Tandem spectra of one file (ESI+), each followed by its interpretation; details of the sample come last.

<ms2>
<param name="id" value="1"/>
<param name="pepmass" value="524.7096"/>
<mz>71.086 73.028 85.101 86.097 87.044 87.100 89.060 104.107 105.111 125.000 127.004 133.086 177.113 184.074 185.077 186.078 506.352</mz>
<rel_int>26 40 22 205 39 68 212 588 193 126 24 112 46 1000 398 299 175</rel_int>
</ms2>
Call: Small ions: 104.107 C5H14NO+, 89.060 C4H9O2+, 86.097 C5H12N+. Possible markers: 104.107 (choline), 89.060 (polyethylene glycol unit). The spectrum may be mixed. RT = 145 s Collision energy 35.

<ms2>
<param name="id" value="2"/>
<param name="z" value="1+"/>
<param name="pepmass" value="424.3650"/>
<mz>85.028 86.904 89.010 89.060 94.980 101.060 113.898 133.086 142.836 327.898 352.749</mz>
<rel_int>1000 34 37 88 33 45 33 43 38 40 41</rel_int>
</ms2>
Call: [M+NH4]+ of C22H46O6; a weak lead is Laureth-5, CCCCCCCCCCCCOCCOCCOCCOCCOCCO or something close to it. This scan alone may not settle the call. Estimated probability 0.67. RT = 146 s Collision energy 35.
Peak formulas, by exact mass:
85.028 C4H5O2+
101.060 C5H9O2+
Structure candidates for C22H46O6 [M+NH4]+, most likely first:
Laureth-5, CCCCCCCCCCCCOCCOCCOCCOCCOCCO: 0.37
CCCCCCCCCCC(C)OCCOCCOCCOCCOCCO: 0.05
CCCCCCCCC(C)CCOCCOCCOCCOCCOCCO: 0.04
not listed: 0.54

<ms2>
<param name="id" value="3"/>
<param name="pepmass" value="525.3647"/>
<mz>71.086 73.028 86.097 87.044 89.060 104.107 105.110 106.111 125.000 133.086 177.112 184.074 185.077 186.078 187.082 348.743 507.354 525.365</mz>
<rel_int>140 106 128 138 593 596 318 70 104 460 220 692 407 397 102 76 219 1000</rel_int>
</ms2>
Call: Mass differences fit H2O to 507.354. Small ions: 104.107 C5H14NO+, 89.060 C4H9O2+, 87.044 C4H7O2+, 86.097 C5H12N+, 73.028 C3H5O2+, 71.086 C5H11+. Possible markers: 104.107 (choline), 89.060 (polyethylene glycol unit). The spectrum may be mixed. RT = 148 s Collision energy 35.

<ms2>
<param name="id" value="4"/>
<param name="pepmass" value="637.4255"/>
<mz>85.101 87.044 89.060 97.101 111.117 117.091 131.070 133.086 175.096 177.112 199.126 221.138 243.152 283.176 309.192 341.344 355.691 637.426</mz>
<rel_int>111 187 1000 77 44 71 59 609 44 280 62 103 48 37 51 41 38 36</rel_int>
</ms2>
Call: Small ions: 131.070 C6H11O3+, 117.091 C6H13O2+, 97.101 C7H13+, 89.060 C4H9O2+, 87.044 C4H7O2+, 85.101 C6H13+. Possible markers: 89.060 (polyethylene glycol unit). RT = 150 s Collision energy 35.

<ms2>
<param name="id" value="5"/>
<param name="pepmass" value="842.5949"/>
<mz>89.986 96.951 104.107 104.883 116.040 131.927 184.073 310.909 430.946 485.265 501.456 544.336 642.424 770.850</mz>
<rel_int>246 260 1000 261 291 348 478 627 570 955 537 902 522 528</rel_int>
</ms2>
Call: Tentative composition C46H85NO10P+. This scan alone may not settle the call. Estimated probability 0.78. RT = 149 s Collision energy 35.
Peak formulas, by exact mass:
104.107 C5H14NO+
184.073 C5H15NO4P+
485.265 C25H42O7P+
501.456 C33H59NO2+•

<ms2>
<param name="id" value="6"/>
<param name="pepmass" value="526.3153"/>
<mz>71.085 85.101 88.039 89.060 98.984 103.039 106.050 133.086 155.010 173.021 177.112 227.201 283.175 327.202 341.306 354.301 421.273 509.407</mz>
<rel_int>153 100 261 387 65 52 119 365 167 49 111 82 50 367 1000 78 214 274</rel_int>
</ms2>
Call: Tentatively the lipid LPS 18:0 (C24H48NO9P, [M+H]+). Estimated probability 0.50. The spectrum may be mixed. RT = 146 s Collision energy 35.
Peak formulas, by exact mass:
71.085 C5H11+
85.101 C6H13+
88.039 C3H6NO2+
89.060 C4H9O2+
98.984 H4O4P+
103.039 C4H7O3+
106.050 C3H8NO3+
155.010 C3H8O5P+
173.021 C3H10O6P+
177.112 C8H17O4+
227.201 C14H27O2+
341.306 C21H41O3+
354.301 C21H40NO3+
421.273 C21H42O6P+

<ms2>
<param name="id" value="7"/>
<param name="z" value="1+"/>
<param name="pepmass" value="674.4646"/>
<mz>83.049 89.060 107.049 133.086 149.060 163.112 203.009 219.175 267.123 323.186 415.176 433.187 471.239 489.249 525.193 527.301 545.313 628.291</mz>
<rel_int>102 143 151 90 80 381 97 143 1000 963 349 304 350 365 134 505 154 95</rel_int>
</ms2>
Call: [M+NH4]+ of C39H60O8; a weak lead is CC(C)(C)c1cc(CCC(=O)OCC(CO)(CO)COC(=O)CCc2cc(C(C)(C)C)c(O)c(C(C)(C)C)c2)cc(C(C)(C)C)c1O or something close to it. Estimated probability 0.52. RT = 146 s Collision energy 35.
Peak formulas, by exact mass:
83.049 C5H7O+
107.049 C7H7O+
149.060 C9H9O2+
163.112 C11H15O+
219.175 C15H23O+
267.123 C14H19O5+
323.186 C18H27O5+
433.187 C23H29O8+
489.249 C27H37O8+
545.313 C31H45O8+
Structure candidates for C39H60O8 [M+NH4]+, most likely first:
CC(C)(C)c1cc(CCC(=O)OCC(CO)(CO)COC(=O)CCc2cc(C(C)(C)C)c(O)c(C(C)(C)C)c2)cc(C(C)(C)C)c1O: 0.45
not listed: 0.55

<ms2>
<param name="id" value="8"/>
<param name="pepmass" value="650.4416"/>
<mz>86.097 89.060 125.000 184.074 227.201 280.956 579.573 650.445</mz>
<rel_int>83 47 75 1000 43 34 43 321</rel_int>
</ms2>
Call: Tentatively the lipid PC 25:1;O (C33H65NO9P, [M]+). Estimated probability 0.69. RT = 148 s Collision energy 35.
Peak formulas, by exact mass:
86.097 C5H12N+
125.000 C2H6O4P+
184.074 C5H15NO4P+
227.201 C14H27O2+
650.445 precursor

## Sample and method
Species: Homo sapiens
MS platform: Obitrap ID-X Tribrid
Sample metadata: time: 2-10 days (fresh, pre-placement); clinical group: deceased body donor; material: tibial bone; method: reversed-phase C18, positive ESI, lipidomics; decomposition stage: Fresh
Title: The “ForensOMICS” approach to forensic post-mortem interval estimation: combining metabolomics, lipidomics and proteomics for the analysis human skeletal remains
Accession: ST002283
